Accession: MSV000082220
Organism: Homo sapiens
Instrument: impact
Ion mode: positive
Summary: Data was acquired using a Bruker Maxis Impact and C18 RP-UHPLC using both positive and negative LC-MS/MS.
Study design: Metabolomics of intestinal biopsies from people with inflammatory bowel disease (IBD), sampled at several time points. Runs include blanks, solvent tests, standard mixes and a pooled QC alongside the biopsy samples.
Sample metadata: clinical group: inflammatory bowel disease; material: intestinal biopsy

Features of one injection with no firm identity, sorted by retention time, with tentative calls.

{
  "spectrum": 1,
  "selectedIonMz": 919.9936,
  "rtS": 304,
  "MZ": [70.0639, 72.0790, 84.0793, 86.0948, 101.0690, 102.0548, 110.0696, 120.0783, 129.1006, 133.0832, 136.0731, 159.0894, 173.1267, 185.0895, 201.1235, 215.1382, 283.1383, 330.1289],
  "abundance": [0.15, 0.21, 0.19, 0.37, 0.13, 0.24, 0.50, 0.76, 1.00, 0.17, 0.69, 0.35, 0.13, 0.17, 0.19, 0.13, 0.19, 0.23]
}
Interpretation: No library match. Formula: undetermined. Small ions: 173.1267 C8H17N2O2+, 159.0894 C10H11N2+, 110.0696 C5H8N3+, 70.0639 C4H8N+. Possible markers: 159.0894 (tryptophan immonium), 110.0696 (histidine immonium), 70.0639 (proline immonium).

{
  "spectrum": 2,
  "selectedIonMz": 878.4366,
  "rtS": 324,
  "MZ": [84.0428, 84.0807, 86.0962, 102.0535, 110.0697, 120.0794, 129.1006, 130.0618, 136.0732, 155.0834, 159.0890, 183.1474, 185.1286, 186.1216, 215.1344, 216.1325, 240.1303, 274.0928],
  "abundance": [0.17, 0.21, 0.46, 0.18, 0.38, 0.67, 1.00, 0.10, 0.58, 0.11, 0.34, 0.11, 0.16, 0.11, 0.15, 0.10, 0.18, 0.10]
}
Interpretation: Best ion formula, uncertain: C48H60N7O9+.
Annotated peaks: m/z 84.0428 C4H6NO+; m/z 84.0807 C5H10N+; m/z 86.0962 C5H12N+; m/z 102.0535 C4H8NO2+; m/z 110.0697 C5H8N3+; m/z 120.0794 C8H10N+; m/z 155.0834 C12H11+; m/z 159.0890 C10H11N2+; m/z 183.1474 C10H19N2O+; m/z 186.1216 C8H16N3O2+; m/z 216.1325 C9H18N3O3+; m/z 240.1303 C9H16N6O2+•

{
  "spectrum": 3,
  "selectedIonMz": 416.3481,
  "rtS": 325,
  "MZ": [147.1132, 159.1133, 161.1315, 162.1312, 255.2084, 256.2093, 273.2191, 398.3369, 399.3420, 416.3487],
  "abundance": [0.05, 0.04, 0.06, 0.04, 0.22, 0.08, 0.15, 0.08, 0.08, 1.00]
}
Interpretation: [M+H]+ of C27H45NO2, probably Tomatidine, CC1CCC2(NC1)OC1CC3C4CCC5CC(O)CCC5(C)C4CCC3(C)C1C2C.
Ranked candidates for C27H45NO2 [M+H]+: Tomatidine, CC1CCC2(NC1)OC1CC3C4CCC5CC(O)CCC5(C)C4CCC3(C)C1C2C (0.89); none of these (0.11)
Annotated peaks: m/z 161.1315 C12H17+; m/z 255.2084 C19H27+; m/z 273.2191 C19H29O+; m/z 398.3369 C27H44NO+ loss of H2O; m/z 416.3487 C27H46NO2+ precursor

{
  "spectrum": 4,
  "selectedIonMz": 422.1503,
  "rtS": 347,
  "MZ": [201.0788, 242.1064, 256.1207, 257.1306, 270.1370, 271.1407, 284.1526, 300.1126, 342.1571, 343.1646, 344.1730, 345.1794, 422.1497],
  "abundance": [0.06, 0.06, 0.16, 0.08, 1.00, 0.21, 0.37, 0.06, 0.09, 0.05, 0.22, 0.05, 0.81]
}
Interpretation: Tentatively CC(C)c1nc(N(C)S(C)(=O)=O)nc(-c2ccc(F)cc2)c1C=CC1OCCO1 or a related isomer (C20H24FN3O4S, [M+H]+).
Annotated peaks: m/z 242.1064 C14H13FN3+; m/z 256.1207 C15H15FN3+; m/z 270.1370 C16H17FN3+; m/z 284.1526 C17H19FN3+; m/z 300.1126 C16H18N3OS+; m/z 342.1571 C19H21FN3O2+ loss of CH4O2S; m/z 344.1730 C19H23FN3O2+ loss of CH2O2S; m/z 422.1497 C20H25FN3O4S+ precursor

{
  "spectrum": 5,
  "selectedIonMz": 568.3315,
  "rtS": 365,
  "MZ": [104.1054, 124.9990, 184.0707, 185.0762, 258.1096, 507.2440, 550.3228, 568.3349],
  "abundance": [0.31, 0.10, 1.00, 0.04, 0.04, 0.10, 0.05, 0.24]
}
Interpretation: Best ion formula, uncertain: C28H52NNaO7P+. This ion alone may not settle the call.
Annotated peaks: m/z 104.1054 C5H14NO+; m/z 258.1096 C15H16NO3+; m/z 568.3349 C28H52NNaO7P+ precursor

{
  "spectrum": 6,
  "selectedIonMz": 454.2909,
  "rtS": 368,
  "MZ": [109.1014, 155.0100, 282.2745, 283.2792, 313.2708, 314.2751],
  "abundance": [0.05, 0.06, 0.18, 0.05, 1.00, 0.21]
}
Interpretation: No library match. Candidate ion formulas, none certain: C28H40NO4+ (39% of fragment height).

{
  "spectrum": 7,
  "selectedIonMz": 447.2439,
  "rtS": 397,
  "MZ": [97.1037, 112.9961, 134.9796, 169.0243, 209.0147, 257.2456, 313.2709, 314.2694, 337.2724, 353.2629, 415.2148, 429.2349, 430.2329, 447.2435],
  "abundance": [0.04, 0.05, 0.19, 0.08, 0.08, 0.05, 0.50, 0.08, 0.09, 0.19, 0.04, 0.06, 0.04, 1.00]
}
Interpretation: Tentatively CCCCCCCCCCCCCCCC(=O)OCC(O)COP(=O)(O)OC or a related isomer (C20H41O7P, [M+Na]+). Likely class: Glycerophospholipids.
Ranked candidates for C20H41O7P [M+Na]+: CCCCCCCCCCCCCCCC(=O)OCC(O)COP(=O)(O)OC (0.59); CCCCCCCCCCCCCCCC(=O)OC(CO)COP(=O)(O)OC (in silico) (0.04); none of these (0.37)
Annotated peaks: m/z 134.9796 CH5NaO4P+; m/z 257.2456 C16H33O2+; m/z 313.2709 C19H37O3+; m/z 353.2629 C19H38NaO4+ loss of CH3O3P; m/z 447.2435 C20H41NaO7P+ precursor

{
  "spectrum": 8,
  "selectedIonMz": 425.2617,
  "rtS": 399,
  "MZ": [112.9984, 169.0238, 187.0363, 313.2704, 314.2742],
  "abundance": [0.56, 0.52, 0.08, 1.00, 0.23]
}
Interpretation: Tentatively CCCCCCCCCCCCCCCC(=O)OCC(O)COP(=O)(O)OC or a related isomer (C20H41O7P, [M+H]+).
Ranked candidates for C20H41O7P [M+H]+: CCCCCCCCCCCCCCCC(=O)OCC(O)COP(=O)(O)OC (0.62); CCCCCCCCCCCCCCCC(=O)OC(CO)COP(=O)(O)OC (in silico) (0.05); none of these (0.33)
Annotated peaks: m/z 112.9984 CH6O4P+; m/z 169.0238 C4H10O5P+; m/z 313.2704 C19H37O3+

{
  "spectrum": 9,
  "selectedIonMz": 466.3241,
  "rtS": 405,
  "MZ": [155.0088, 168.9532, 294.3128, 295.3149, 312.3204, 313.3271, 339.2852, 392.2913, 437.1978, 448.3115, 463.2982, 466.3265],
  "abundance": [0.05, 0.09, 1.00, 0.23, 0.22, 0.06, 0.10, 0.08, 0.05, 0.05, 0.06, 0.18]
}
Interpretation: Probably LPE O-18:1, C23H48NO6P, as [M+H]+. This scan alone may not settle the call.
Annotated peaks: m/z 155.0088 C3H8O5P+; m/z 294.3128 C20H40N+; m/z 339.2852 C21H39O3+; m/z 466.3265 C23H49NO6P+ precursor

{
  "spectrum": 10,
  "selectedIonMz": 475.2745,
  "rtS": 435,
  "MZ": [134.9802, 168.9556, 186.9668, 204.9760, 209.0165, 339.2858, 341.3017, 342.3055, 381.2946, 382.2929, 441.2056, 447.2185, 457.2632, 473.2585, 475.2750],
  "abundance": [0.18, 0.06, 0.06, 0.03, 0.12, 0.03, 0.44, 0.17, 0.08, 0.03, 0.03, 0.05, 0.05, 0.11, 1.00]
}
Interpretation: Tentatively CCCCCCCCCCCCCCCCCC(=O)OCC(O)COP(=O)(O)OC or a related isomer (C22H45O7P, [M+Na]+).
Ranked candidates for C22H45O7P [M+Na]+: CCCCCCCCCCCCCCCCCC(=O)OCC(O)COP(=O)(O)OC (0.59); CCCCCCCCCCCCCCCCCC(=O)OC(CO)COP(=O)(O)OC (in silico) (0.04); none of these (0.37)
Annotated peaks: m/z 134.9802 CH5NaO4P+; m/z 209.0165 C4H11NaO6P+; m/z 339.2858 C21H39O3+; m/z 341.3017 C21H41O3+; m/z 457.2632 C22H43NaO6P+ loss of H2O; m/z 475.2750 C22H45NaO7P+ precursor

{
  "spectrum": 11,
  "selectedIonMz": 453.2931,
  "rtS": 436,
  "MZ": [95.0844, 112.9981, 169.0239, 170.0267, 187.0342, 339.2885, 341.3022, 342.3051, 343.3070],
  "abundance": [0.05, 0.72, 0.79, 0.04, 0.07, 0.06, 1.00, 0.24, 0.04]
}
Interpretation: Tentatively CCCCCCCCCCCCCCCCCC(=O)OCC(O)COP(=O)(O)OC or a related isomer (C22H45O7P, [M+H]+).
Ranked candidates for C22H45O7P [M+H]+: CCCCCCCCCCCCCCCCCC(=O)OCC(O)COP(=O)(O)OC (0.63); CCCCCCCCCCCCCCCCCC(=O)OC(CO)COP(=O)(O)OC (in silico) (0.03); none of these (0.34)
Annotated peaks: m/z 95.0844 C7H11+; m/z 112.9981 CH6O4P+; m/z 169.0239 C4H10O5P+; m/z 187.0342 C4H12O6P+; m/z 341.3022 C21H41O3+

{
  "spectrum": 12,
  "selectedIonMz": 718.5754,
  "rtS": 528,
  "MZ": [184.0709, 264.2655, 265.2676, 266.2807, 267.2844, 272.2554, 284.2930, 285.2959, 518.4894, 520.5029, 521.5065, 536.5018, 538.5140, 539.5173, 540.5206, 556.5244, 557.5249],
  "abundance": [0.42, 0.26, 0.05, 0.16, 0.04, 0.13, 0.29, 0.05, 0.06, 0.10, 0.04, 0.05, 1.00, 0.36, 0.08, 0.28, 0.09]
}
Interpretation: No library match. Formula: undetermined. Neutral losses: C6H10O5 to 556.5244, C6H12O6 to 538.5140.

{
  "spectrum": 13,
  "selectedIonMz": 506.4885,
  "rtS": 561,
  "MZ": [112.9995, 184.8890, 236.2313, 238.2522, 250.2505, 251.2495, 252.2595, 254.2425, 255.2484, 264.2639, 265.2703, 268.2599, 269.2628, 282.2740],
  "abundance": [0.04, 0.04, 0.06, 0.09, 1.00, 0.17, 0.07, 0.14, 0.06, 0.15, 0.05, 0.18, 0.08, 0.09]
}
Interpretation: Ion C33H64NO2+, likely [M+H-H2O]+ of C33H65NO3; structure open. This scan alone may not settle the call.
Annotated peaks: m/z 250.2505 C17H32N+; m/z 268.2599 C17H34NO+

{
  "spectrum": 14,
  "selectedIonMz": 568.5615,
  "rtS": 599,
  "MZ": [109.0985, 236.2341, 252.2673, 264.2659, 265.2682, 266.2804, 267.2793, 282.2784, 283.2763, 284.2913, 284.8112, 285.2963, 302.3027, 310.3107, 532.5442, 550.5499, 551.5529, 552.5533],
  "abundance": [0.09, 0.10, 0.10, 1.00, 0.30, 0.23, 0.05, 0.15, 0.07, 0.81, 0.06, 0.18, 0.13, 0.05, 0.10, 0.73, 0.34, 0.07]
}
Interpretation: Probably Cer 36:0;O2, C36H73NO3, as [M+H]+. This scan alone may not settle the call.
Annotated peaks: m/z 236.2341 C16H30N+; m/z 264.2659 C18H34N+; m/z 266.2804 C18H36N+; m/z 284.2913 C18H38NO+; m/z 302.3027 C18H40NO2+; m/z 550.5499 C36H72NO2+ loss of H2O
